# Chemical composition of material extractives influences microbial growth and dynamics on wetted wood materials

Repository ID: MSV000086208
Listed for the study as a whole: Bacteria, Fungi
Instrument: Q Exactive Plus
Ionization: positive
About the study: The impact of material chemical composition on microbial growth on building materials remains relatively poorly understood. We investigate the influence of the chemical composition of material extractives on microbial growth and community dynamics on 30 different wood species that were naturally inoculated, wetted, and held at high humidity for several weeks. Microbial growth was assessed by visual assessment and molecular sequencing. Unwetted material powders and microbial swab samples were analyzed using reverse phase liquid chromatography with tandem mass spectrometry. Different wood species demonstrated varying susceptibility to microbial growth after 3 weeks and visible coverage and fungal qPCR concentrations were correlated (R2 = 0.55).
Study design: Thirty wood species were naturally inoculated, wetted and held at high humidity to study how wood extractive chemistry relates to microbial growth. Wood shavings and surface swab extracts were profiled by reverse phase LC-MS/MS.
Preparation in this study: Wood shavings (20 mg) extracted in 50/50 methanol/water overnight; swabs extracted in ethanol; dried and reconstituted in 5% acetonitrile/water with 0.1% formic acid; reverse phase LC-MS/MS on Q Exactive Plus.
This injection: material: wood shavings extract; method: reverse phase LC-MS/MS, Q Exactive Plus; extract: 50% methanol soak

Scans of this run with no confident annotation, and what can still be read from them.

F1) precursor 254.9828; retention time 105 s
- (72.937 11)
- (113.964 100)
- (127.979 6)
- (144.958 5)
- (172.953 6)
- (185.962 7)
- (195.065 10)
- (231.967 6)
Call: Likely inorganic or metal-containing ion.

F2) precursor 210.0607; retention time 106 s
- (87.044 5) = C4H7O2+
- (105.033 8)
- (111.008 43) = C5H3O3+ (loss of CH9NO4)
- (129.018 100) = C5H5O4+ (loss of CH7NO3)
- (129.054 5)
- (130.021 4)
- (139.002 66)
- (147.029 9) = C5H7O5+ (loss of CH5NO2)
- (149.060 23)
- (157.013 20) = C6H5O5+ (loss of 2 H2O + NH3)
- (175.024 9) = C6H7O6+ (loss of H2O + NH3)
- (177.055 5)
Call: Likely Citric acid, O=C(O)CC(O)(CC(=O)O)C(=O)O (C6H8O7, [M+NH4]+). Likely class: Carboxylic acids and derivatives.
Structure candidates for C6H8O7 [M+NH4]+, most likely first: Citric acid, O=C(O)CC(O)(CC(=O)O)C(=O)O (80%); none of these (20%)

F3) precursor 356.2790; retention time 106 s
- (89.976 3)
- (118.078 9)
- (137.060 6) = C8H9O2+
- (157.194 7) = C11H25+
- (159.125 5)
- (159.135 8)
- (161.096 92) = C11H13O+
- (163.092 5)
- (163.104 9)
- (165.145 6)
- (176.120 36)
- (177.091 40) = C11H13O2+
- (238.108 6)
- (241.733 8)
- (249.185 100)
- (286.238 6) = C16H32NO3+ (loss of C4H6O)
- (316.110 6)
- (320.780 7)
- (320.819 6)
Call: Tentative composition C20H38NO4+.

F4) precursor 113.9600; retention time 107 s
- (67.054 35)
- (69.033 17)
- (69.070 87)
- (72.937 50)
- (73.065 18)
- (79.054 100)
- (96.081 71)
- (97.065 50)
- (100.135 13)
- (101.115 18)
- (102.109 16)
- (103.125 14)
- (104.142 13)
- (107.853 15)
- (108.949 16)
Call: No confident formula. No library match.

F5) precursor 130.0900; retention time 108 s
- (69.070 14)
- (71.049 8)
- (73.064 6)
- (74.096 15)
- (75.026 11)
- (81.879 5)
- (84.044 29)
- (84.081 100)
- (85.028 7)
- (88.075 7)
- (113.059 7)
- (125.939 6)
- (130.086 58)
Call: No confident formula. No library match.

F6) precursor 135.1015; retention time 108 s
- (73.065 100) = C4H9O+ (*CCOCC)
- (74.068 5)
- (89.060 22) = C4H9O2+ (loss of C2H6O)
Call: Likely 2-(2-Ethoxyethoxy)ethanol, CCOCCOCCO (C6H14O3, [M+H]+). Likely class: Organooxygen compounds.
Structure candidates for C6H14O3 [M+H]+, most likely first: 2-(2-Ethoxyethoxy)ethanol, CCOCCOCCO (80%); none of these (20%)

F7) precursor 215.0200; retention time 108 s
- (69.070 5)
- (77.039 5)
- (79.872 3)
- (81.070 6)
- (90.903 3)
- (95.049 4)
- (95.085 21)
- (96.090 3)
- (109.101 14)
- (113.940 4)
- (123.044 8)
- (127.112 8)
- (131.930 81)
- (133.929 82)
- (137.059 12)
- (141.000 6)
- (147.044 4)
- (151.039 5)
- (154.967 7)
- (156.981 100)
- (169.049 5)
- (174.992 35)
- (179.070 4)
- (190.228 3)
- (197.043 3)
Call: Fragments with one fitting formula: 77.039 C6H5+. No confident formula. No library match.

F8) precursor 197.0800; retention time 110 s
- (89.060 3)
- (91.054 4)
- (119.049 24) = C8H7O+ (loss of C2H6O3)
- (137.060 100) = C8H9O2+ (loss of C2H4O2)
- (138.063 7)
- (147.044 59) = C9H7O2+ (loss of CH6O2)
- (148.047 4)
- (179.070 8) = C10H11O3+ (loss of H2O)
- (181.026 4)
Call: Tentatively 4Hydroxy3MEthoxyPhenylPropionic acid, COc1cc(CCC(=O)O)ccc1O or a related isomer (C10H12O4, [M+H]+).
Structure candidates for C10H12O4 [M+H]+, most likely first: 4Hydroxy3MEthoxyPhenylPropionic acid, COc1cc(CCC(=O)O)ccc1O (12%); COc1cc(CC(=O)CO)ccc1O (9%); 1-(4-hydroxy-3-methoxyphenyl)-2-methoxyethanone, COCC(=O)c1ccc(O)c(OC)c1 (8%); none of these (71%)
